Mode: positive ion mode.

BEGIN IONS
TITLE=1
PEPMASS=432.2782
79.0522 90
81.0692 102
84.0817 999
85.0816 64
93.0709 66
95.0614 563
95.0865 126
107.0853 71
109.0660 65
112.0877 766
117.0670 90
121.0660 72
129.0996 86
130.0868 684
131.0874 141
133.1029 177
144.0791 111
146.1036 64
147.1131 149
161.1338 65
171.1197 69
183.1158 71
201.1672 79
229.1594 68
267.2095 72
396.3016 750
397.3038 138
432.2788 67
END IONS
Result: Losses from the precursor: HCl to 396.3016. Low-mass fragments fit 147.1131 C6H15N2O2+, 130.0868 C6H12NO2+, 107.0853 C8H11+, 95.0865 C7H11+, 84.0817 C5H10N+. No formula scored well. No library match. It comes off at 6.3 min.

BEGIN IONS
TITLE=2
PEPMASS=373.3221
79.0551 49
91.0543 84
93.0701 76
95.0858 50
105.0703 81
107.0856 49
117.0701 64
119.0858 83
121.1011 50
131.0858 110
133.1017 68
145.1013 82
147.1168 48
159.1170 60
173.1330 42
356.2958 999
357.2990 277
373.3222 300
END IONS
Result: A weak lead: FA 20:5 amide of putrescine, C24H40N2O, [M+H]+. Estimated probability 0.58. It comes off at 6.2 min.
Peak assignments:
  79.0551: C6H7+
  91.0543: C7H7+
  93.0701: C7H9+
  95.0858: C7H11+
  105.0703: C8H9+
  107.0856: C8H11+
  117.0701: C9H9+
  119.0858: C9H11+
  121.1011: C9H13+
  131.0858: C10H11+
  133.1017: C10H13+
  145.1013: C11H13+
  147.1168: C11H15+
  159.1170: C12H15+
  173.1330: C13H17+
  356.2958: C24H38NO+ (NH3 lost)
  373.3222: C24H41N2O+ precursor

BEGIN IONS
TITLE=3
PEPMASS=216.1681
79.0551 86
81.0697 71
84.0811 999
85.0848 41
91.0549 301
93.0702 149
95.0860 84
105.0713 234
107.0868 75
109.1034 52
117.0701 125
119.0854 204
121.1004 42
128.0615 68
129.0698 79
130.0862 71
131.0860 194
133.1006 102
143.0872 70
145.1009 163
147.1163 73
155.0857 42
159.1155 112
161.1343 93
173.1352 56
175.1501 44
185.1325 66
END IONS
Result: No formula scored well. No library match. It comes off at 6.3 min.

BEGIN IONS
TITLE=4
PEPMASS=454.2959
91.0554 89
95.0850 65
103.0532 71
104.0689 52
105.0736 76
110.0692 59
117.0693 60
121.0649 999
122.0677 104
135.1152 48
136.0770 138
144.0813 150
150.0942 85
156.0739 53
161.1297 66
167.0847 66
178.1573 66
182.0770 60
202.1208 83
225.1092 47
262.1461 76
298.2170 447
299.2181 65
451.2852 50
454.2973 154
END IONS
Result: C28H40NO4+; most likely C28H39NO4 as [M+H]+. No structure assigned. Estimated probability 0.90. It comes off at 5.4 min.
Chance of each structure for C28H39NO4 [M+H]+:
  CCC(=O)N(CCC(c1ccc(OC)cc1)C1CCOC(C)(C)C1)Cc1ccc(OC)cc1 (0.29)
  CCC(=O)N(CCC(c1ccccc1OC)C1CCOC(C)(C)C1)Cc1ccc(OC)cc1 (0.23)
  something else (0.48)
Peak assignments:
  91.0554: C7H7+
  95.0850: C7H11+
  117.0693: C9H9+
  121.0649: C8H9O+
  144.0813: C10H10N+
  298.2170: C20H28NO+ (C8H12O3 lost)
  454.2973: C28H40NO4+ precursor

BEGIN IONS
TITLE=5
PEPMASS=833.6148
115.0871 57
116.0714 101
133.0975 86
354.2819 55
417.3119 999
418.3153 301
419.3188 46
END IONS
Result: Possibly a dimer of the ion at 417.3119. Low-mass fragments fit 133.0975 C5H13N2O2+, 116.0714 C5H10NO2+, 115.0871 C5H11N2O+. No formula scored well. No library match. It comes off at 6.3 min.

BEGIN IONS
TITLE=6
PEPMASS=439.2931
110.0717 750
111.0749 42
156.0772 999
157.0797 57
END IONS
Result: Composition C25H40N2NaO3+; not identified further. Another ion of the same compound would help confirm this. It comes off at 6.1 min.

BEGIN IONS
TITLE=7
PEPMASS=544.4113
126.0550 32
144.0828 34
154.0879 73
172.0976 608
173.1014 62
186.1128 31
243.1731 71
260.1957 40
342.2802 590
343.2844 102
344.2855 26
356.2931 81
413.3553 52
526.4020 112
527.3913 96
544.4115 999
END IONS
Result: Losses from the precursor: H2O to 526.4020. Tentative formulas, best first: C32H54N3O4+, score 0.60. The first would be C32H53N3O4 as [M+H]+. Under C32H54N3O4+: fragment formulas: 526.4020 C32H52N3O3+, 413.3553 C27H45N2O+, 342.2802 C23H36NO+, 186.1128 C9H16NO3+, 172.0976 C8H14NO3+, 126.0550 C6H8NO2+. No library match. It comes off at 6.2 min.

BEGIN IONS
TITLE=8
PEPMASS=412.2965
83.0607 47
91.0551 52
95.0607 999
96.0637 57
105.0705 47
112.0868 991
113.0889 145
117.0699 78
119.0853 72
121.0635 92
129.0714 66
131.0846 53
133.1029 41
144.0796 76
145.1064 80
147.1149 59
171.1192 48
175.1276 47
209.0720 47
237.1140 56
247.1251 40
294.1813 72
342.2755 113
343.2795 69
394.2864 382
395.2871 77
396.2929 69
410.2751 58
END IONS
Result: Losses from the precursor: H2O to 394.2864. Tentative formulas, best first: C25H38N3O2+, score 0.76. The first would be C25H37N3O2 as [M+H]+. Under C25H38N3O2+: fragments: 394.2864 C25H36N3O+, 209.0720 C13H9N2O+, 119.0853 C9H11+, 117.0699 C9H9+, 112.0868 C5H10N3+, 105.0705 C8H9+, 95.0607 C5H7N2+, 91.0551 C7H7+, 83.0607 C4H7N2+. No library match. It comes off at 5.5 min.

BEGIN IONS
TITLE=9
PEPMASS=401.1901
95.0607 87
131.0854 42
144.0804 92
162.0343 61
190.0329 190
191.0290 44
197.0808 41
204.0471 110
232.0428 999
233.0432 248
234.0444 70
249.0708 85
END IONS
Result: Low-mass fragments fit 144.0804 C10H10N+, 95.0607 C5H7N2+. No formula scored well. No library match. It comes off at 4.9 min.

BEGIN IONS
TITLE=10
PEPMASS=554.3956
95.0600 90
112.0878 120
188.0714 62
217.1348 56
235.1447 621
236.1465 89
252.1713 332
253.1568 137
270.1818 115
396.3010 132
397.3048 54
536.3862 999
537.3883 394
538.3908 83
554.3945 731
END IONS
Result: Best ion formula, uncertain: C33H52N3O4+. Estimated probability 0.87. It comes off at 6.1 min.
Peak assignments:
  95.0600: C5H7N2+
  112.0878: C5H10N3+
  188.0714: C11H10NO2+
  217.1348: C13H17N2O+
  235.1447: C13H19N2O2+
  252.1713: C13H22N3O2+
  253.1568: C16H19N3+•
  270.1818: C13H24N3O3+
  396.3010: C25H38N3O+ (C8H14O3 lost)
  536.3862: C33H50N3O3+ (H2O lost)
  554.3945: C33H52N3O4+ precursor

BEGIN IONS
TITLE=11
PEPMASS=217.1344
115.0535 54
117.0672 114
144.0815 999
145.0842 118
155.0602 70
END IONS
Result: Tentative formulas, best first: C13H17N2O+, score 0.58. The first would be C13H16N2O as [M+H]+. Under C13H17N2O+: assigned ions: 155.0602 C10H7N2+, 144.0815 C10H10N+, 115.0535 C9H7+. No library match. It comes off at 4.6 min.

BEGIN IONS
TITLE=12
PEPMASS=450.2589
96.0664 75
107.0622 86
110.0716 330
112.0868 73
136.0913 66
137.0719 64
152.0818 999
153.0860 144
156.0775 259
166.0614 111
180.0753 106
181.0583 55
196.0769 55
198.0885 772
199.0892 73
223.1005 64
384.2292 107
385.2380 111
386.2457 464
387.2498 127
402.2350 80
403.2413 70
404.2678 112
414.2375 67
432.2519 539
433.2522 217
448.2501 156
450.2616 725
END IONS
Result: Low-mass fragments fit 152.0818 C7H10N3O+, 137.0719 C7H9N2O+, 112.0868 C5H10N3+, 110.0716 C5H8N3+. Tentative formulas, best first: C23H36N3O6+, score 0.15. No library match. It comes off at 4.2 min.

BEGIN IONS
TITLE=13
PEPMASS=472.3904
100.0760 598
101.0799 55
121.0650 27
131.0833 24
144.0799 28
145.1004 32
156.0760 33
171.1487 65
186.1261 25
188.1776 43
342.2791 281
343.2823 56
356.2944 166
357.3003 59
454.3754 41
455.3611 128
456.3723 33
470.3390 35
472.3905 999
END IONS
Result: Best ion formula, uncertain: C29H50N3O2+. Estimated probability 0.54. It comes off at 6.2 min.
Peak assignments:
  100.0760: C5H10NO+
  121.0650: C8H9O+
  171.1487: C9H19N2O+
  342.2791: C23H36NO+ (C6H14N2O lost)
  356.2944: C24H38NO+ (C5H12N2O lost)
  472.3905: C29H50N3O2+ precursor

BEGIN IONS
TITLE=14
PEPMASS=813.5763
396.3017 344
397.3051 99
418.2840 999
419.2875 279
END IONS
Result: Best ion formula, uncertain: C50H74N6NaO2+. Another ion of the same compound would help confirm this. Estimated probability 0.89. It comes off at 6.2 min.
Peak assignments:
  396.3017: C25H38N3O+
  418.2840: C25H37N3NaO+

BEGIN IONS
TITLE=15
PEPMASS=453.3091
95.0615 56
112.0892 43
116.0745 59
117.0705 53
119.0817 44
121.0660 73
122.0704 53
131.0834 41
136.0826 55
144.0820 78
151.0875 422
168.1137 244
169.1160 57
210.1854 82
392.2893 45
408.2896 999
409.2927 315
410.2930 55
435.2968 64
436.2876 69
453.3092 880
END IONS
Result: Best ion formula, uncertain: C26H42N2NaO3+. Estimated probability 0.77. It comes off at 6.3 min.
Peak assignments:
  95.0615: C5H7N2+
  117.0705: C9H9+
  119.0817: C4H11N2O2+
  121.0660: C8H9O+
  144.0820: C10H10N+
  151.0875: C8H11N2O+
  210.1854: C13H24NO+
  408.2896: C25H39NNaO2+ (CH3NO lost)
  453.3092: C26H42N2NaO3+ precursor

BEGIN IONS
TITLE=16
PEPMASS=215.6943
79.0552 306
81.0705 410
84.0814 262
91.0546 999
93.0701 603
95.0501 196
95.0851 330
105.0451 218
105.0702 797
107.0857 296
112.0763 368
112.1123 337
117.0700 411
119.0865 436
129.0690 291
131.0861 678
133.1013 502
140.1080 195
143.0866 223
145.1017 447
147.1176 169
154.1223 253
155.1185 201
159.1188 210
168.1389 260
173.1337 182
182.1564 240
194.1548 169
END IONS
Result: No formula scored well. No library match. It comes off at 5.5 min.

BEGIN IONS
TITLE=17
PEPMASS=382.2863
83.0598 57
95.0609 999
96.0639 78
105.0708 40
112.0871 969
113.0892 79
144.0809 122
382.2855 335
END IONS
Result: C24H36N3O+; most likely C24H35N3O as [M+H]+. No structure assigned. Estimated probability 0.80. It comes off at 6.0 min.
Peak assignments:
  83.0598: C4H7N2+
  95.0609: C5H7N2+
  105.0708: C8H9+
  112.0871: C5H10N3+
  144.0809: C10H10N+
  382.2855: C24H36N3O+ precursor

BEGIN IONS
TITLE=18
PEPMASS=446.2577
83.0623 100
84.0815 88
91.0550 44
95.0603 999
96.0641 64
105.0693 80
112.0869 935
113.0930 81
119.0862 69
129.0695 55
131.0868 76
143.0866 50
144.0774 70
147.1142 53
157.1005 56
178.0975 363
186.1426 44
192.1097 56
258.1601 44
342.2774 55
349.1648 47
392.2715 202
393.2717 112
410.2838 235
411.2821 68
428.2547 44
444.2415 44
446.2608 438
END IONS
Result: Low-mass fragments fit 129.0695 C10H9+, 119.0862 C9H11+, 112.0869 C5H10N3+, 95.0603 C5H7N2+, 84.0815 C5H10N+. No formula scored well. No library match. It comes off at 5.5 min.

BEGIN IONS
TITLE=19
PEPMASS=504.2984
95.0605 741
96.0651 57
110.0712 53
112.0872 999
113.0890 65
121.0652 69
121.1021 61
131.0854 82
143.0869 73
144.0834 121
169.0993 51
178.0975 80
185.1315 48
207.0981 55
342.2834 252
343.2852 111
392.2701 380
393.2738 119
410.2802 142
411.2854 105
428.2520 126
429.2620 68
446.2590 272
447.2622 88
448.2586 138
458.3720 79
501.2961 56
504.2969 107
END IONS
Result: Low-mass fragments fit 131.0854 C10H11+, 121.1021 C9H13+, 121.0652 C8H9O+, 112.0872 C5H10N3+, 110.0712 C5H8N3+, 95.0605 C5H7N2+. No formula scored well. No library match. It comes off at 6.3 min.

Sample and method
Instrument: maXis
Study design: Crude synthetic mixtures of N-acyl amides, made with fatty acids of different chain lengths and unsaturation, were analysed by LC-MS/MS. The spectra serve as reference standards for reverse metabolomics searches of public datasets. There is no biological comparison.
Run type: standard
Material: synthetic N-acyl amide mixture from C20:5 fatty acid
Method: LC-MS/MS positive mode, maXis Q-ToF
Study: Synthetic mixtures of acyl amides
